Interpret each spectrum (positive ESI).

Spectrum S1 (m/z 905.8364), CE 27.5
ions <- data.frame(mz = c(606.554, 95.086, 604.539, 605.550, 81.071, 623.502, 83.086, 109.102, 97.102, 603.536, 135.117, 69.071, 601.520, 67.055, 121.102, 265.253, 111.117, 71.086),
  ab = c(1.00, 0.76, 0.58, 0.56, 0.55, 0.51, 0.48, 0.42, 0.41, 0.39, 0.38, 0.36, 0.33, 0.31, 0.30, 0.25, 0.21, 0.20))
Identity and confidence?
Small ions: 111.117 C8H15+, 109.102 C8H13+, 97.102 C7H13+, 95.086 C7H11+, 83.086 C6H11+, 81.071 C6H9+, 71.086 C5H11+, 69.071 C5H9+. The spectrum may be mixed. RT = 28.6 min

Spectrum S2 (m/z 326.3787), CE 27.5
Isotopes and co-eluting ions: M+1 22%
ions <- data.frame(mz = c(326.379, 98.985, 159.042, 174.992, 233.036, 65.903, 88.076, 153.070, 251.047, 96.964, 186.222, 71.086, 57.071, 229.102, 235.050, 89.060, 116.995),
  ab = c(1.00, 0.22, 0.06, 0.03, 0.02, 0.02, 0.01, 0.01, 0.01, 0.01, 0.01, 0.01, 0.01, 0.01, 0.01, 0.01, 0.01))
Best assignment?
Ion formula probably C22H48N+. RT = 28.6 min

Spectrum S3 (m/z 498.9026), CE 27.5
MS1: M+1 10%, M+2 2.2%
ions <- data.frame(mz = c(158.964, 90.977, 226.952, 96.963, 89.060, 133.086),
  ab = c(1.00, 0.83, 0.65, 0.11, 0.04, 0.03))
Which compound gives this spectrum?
Probably not a sample metabolite as such: salt cluster ion, C7H3O10F6Na6+. (p = 0.96). RT = 28.7 min

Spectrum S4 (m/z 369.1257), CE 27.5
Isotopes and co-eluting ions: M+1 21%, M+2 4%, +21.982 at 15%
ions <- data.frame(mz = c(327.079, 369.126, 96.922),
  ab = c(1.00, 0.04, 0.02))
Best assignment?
Tentatively 2-Isopropylphenyl diphenyl phosphate, CC(C)c1ccccc1OP(=O)(Oc1ccccc1)Oc1ccccc1 (C21H21O4P, [M+H]+). RT = 28.6 min

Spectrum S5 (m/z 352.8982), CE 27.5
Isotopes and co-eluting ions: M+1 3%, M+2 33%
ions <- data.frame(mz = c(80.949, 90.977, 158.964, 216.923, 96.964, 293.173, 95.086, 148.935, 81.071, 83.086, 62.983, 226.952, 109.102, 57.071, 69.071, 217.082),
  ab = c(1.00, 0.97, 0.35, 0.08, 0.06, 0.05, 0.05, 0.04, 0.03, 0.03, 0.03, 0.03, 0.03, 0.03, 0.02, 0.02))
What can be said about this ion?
Likely inorganic or metal-containing ion. (p = 0.80). RT = 28.7 min

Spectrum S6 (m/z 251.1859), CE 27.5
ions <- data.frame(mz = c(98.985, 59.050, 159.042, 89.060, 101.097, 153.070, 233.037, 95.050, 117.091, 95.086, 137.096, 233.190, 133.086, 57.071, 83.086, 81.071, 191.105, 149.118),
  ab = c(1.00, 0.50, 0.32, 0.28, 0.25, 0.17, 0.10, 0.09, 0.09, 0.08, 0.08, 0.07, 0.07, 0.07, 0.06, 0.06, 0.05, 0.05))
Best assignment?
Ion C12H27O5+, likely [M+H]+ of C12H26O5; structure open. The spectrum may be mixed. RT = 28.7 min

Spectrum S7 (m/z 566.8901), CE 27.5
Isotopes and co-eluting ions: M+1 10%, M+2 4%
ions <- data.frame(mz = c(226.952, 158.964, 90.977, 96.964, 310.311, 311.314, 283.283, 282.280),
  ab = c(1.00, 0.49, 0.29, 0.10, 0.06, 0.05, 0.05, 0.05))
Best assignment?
Probably not a sample metabolite as such: salt cluster ion, C8O8F12Na5+. (p = 0.82). RT = 28.7 min

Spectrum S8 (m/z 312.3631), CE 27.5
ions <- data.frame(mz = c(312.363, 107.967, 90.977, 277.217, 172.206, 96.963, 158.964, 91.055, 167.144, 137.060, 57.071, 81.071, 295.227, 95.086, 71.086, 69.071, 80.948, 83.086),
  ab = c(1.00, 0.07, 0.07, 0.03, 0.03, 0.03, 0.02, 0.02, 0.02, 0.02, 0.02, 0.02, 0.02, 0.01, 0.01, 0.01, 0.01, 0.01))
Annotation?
Ion formula probably C21H46N+. This spectrum alone may not be enough to confirm it. The spectrum may be mixed. RT = 28.6 min

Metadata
Species: Homo sapiens
Instrument: Thermo Q Exactive Orbitrap
Clinical group: healthy
Extract: hexane phase (neutral lipids)
Material: adipose tissue
This injection: sample source: Gluteal WAT; extraction phase: HEX
Study: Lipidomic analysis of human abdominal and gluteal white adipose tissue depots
